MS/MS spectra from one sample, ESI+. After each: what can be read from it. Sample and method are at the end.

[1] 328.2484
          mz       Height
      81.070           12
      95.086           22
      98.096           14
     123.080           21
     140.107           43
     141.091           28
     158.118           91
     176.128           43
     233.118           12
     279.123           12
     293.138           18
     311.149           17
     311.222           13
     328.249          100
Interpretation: Assigned ions: 176.128 C8H18NO3+, 158.118 C8H16NO2+, 140.107 C8H14NO+. [M+H]+ of C18H33NO4; a weak lead is CC(C)CC1NC(=O)CCCCCCCC(C)OC(=O)CC1O or something close to it. Elutes at 444 s.

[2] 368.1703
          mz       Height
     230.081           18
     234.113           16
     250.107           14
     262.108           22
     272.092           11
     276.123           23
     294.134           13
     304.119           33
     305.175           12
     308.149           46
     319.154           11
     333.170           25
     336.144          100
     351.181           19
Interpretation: Peaks explained: 336.144 C17H22NO6+, 308.149 C16H22NO5+, 304.119 C16H18NO5+, 276.123 C15H18NO4+. C18H26NO7+; most likely C18H25NO7 as [M+H]+. No structure assigned. Elutes at 445 s.

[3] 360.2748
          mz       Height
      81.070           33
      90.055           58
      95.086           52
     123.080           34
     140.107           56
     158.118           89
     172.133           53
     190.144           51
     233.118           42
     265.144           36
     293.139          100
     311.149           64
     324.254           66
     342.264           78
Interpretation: Peaks explained: 342.264 C19H36NO4+, 324.254 C19H34NO3+, 172.133 C9H18NO2+, 158.118 C8H16NO2+, 140.107 C8H14NO+, 90.055 C3H8NO2+. C19H38NO5+; most likely C19H37NO5 as [M+H]+. No structure assigned. Elutes at 446 s.

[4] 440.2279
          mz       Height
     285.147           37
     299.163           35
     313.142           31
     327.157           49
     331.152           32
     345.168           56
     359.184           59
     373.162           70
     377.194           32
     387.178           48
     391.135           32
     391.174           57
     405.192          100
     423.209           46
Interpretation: Ion formula C22H34NO8+; adduct and structure open. A better scan would help confirm this. Elutes at 447 s.

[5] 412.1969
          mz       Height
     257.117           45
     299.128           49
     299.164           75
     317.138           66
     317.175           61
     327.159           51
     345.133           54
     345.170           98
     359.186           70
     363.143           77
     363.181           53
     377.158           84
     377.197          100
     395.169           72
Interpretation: C20H30NO8+; most likely C20H26O8 as [M+NH4]+. No structure assigned. A better scan would help confirm this. Elutes at 449 s.

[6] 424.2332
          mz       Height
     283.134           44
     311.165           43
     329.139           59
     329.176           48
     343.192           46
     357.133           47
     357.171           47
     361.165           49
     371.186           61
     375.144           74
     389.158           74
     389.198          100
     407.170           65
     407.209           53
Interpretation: Main product ions: 371.186 C22H27O5+, 361.165 C20H25O6+, 329.176 C20H25O4+, 329.139 C19H21O5+. C22H34NO7+; most likely C22H30O7 as [M+NH4]+. No structure assigned. Elutes at 451 s.

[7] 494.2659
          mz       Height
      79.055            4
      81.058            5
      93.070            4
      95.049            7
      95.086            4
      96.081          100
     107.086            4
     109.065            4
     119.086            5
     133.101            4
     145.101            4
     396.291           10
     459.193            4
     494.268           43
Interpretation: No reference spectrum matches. Candidate ion formulas, none certain: C26H41NO6P+, score 0.51; C28H36N3O5+, score 0.11. If right, neutral C26H40NO6P, [M+H]+. Fragments with one fitting formula: 96.081 C6H10N+, 95.049 C6H7O+. Elutes at 453 s.

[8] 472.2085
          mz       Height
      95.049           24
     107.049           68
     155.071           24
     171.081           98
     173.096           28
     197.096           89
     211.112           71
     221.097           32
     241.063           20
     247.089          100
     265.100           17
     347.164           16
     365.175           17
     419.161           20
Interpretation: Ion formula probably C23H35ClNO7+. Elutes at 453 s.

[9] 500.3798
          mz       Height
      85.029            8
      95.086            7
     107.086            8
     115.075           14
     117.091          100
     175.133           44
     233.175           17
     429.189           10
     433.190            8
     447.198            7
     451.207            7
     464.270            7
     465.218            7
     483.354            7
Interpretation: Fragment formulas: 233.175 C12H25O4+, 175.133 C9H19O3+, 117.091 C6H13O2+, 115.075 C6H11O2+, 107.086 C8H11+, 85.029 C4H5O2+. [M+NH4]+ of C24H50O9; probably PPG (8), CC(O)COC(C)COC(C)COC(C)COC(C)COC(C)COC(C)COC(C)CO or a near isomer. Likely class: Organooxygen compounds. Elutes at 456 s.
Ranked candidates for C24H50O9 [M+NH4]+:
- PPG (8), CC(O)COC(C)COC(C)COC(C)COC(C)COC(C)COC(C)COC(C)CO: 22%
- none of these: 78%

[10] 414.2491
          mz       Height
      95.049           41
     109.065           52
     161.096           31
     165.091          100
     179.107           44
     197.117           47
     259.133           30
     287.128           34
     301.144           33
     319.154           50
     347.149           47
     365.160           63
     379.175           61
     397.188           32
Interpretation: C21H36NO7+; most likely C21H32O7 as [M+NH4]+. No structure assigned. Elutes at 456 s.

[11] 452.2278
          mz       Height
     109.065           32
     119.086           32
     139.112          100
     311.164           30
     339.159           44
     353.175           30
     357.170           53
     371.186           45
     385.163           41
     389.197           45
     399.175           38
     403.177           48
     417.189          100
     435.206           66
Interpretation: Main product ions: 357.170 C21H25O5+, 139.112 C9H15O+. Ion formula C23H34NO8+; adduct and structure open. Elutes at 457 s.

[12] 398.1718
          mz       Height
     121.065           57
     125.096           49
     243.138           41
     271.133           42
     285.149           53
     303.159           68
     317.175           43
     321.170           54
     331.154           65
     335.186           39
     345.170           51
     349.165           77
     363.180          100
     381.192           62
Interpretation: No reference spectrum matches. No formula scored well. Fragments with one fitting formula: 125.096 C8H13O+, 121.065 C8H9O+. Elutes at 460 s.

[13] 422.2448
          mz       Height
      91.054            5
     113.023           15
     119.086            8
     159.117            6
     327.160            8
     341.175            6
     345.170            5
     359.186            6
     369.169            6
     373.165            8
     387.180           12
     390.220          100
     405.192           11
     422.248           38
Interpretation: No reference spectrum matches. No formula scored well. Fragments with one fitting formula: 159.117 C12H15+, 119.086 C9H11+, 113.023 C5H5O3+, 91.054 C7H7+. Elutes at 466 s.

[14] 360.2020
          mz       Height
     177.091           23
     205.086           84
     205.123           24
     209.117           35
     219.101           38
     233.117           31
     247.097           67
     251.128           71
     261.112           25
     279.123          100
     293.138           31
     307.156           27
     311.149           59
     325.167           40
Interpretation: Likely calcium adduct ion: CaC12H33N4O4Na+. Elutes at 466 s.

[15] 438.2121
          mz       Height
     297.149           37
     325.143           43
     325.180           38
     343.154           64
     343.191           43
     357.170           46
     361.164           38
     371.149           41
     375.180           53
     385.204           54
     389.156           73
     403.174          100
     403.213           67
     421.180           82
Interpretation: C22H32NO8+; most likely C22H28O8 as [M+NH4]+. No structure assigned. Elutes at 467 s.

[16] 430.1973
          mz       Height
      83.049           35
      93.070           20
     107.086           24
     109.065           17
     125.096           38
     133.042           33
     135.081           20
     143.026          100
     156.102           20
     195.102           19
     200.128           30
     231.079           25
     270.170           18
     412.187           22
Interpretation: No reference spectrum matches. No formula scored well. Neutral losses: H2O to 412.187. Fragments with one fitting formula: 156.102 C8H14NO2+, 125.096 C8H13O+, 107.086 C8H11+, 93.070 C7H9+, 83.049 C5H7O+. Elutes at 471 s.

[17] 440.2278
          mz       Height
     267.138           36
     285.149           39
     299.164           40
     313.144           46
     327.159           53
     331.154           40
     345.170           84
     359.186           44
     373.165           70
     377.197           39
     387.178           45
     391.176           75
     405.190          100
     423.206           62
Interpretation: Assigned ions: 391.176 C21H27O7+, 373.165 C21H25O6+, 345.170 C20H25O5+. C22H34NO8+; most likely C22H30O8 as [M+NH4]+. No structure assigned. Elutes at 472 s.

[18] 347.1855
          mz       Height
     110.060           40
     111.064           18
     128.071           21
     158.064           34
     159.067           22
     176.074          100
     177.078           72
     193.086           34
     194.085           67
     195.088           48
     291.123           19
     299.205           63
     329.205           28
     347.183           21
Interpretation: Ion formula C20H27O5+; adduct and structure open. A better scan would help confirm this. Much of the strong signal is not assigned to this ion. Elutes at 478 s.

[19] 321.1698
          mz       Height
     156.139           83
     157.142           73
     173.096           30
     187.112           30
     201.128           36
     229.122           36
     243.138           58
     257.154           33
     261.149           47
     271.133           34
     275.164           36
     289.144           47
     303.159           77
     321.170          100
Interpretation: C18H25O5+; most likely C18H24O5 as [M+H]+. No structure assigned. Elutes at 478 s.

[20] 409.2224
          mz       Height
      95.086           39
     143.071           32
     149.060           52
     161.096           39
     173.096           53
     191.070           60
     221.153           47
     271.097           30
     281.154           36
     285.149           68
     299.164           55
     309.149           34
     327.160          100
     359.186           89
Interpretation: C22H33O7+; most likely C22H32O7 as [M+H]+. No structure assigned. Elutes at 481 s.

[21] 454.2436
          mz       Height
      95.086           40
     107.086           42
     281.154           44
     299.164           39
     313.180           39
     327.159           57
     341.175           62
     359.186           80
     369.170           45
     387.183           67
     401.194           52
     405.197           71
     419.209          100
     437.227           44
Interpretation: C23H36NO8+; most likely C23H32O8 as [M+NH4]+. No structure assigned. Likely class: Prenol lipids. Elutes at 481 s.

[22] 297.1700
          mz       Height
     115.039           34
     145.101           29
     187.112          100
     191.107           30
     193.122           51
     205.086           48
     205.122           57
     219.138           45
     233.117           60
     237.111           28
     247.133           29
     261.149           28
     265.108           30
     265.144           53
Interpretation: Fragment formulas: 233.117 C14H17O3+, 187.112 C13H15O+. C16H25O5+; most likely C16H24O5 as [M+H]+. No structure assigned. Elutes at 485 s.

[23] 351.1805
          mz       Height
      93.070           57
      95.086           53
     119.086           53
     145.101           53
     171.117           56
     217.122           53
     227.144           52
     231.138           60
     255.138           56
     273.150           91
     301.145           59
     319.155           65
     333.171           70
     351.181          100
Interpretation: Main product ions: 319.155 C18H23O5+, 273.150 C17H21O3+. C19H27O6+; most likely C19H26O6 as [M+H]+. No structure assigned. Elutes at 488 s.

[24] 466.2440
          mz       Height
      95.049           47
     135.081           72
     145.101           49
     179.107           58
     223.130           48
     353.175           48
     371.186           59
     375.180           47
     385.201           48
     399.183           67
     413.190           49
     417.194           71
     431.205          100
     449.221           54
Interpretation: Main product ions: 371.186 C22H27O5+, 179.107 C11H15O2+, 135.081 C9H11O+. C24H36NO8+; most likely C24H32O8 as [M+NH4]+. No structure assigned. Elutes at 492 s.

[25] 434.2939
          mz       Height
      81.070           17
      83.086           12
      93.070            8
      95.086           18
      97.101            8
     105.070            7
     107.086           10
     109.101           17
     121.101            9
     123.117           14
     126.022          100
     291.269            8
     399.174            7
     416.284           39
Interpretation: Tentatively the lipid FA 20:1;O amide of taurine (C22H43NO5S, [M+H]+). Elutes at 493 s.

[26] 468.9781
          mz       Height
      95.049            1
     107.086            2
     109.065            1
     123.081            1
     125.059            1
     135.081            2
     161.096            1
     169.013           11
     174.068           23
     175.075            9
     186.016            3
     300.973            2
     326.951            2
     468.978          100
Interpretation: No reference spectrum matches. No formula scored well. Fragments with one fitting formula: 135.081 C9H11O+, 125.059 C7H9O2+, 109.065 C7H9O+, 107.086 C8H11+, 95.049 C6H7O+. Elutes at 496 s.

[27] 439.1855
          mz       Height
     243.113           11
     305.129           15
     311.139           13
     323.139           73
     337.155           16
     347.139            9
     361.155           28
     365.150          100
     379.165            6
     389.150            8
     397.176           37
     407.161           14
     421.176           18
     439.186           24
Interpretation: Fragments: 397.176 C22H25N2O5+, 365.150 C21H21N2O4+, 361.155 C22H21N2O3+, 323.139 C19H19N2O3+. C24H27N2O6+; most likely C24H26N2O6 as [M+H]+. No structure assigned. Elutes at 497 s.

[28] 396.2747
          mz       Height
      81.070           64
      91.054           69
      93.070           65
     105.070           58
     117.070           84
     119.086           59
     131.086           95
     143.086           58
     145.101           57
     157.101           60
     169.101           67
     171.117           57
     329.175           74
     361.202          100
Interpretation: C22H38NO5+; most likely C22H34O5 as [M+NH4]+. No structure assigned. Elutes at 498 s.

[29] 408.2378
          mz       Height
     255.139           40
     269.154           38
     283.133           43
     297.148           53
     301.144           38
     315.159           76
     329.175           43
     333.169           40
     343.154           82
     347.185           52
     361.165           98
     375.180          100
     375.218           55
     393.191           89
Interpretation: Assigned ions: 347.185 C20H27O5+, 329.175 C20H25O4+, 315.159 C19H23O4+, 297.148 C19H21O3+. Ion formula probably C22H34NO6+. Elutes at 501 s.

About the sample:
Source given for the study: Ocean Environmental Samples
MS platform: Q Exactive
Method: Q Exactive LC-MS
Data set: 220420 PlumesBlooms EnvMetabOrbi
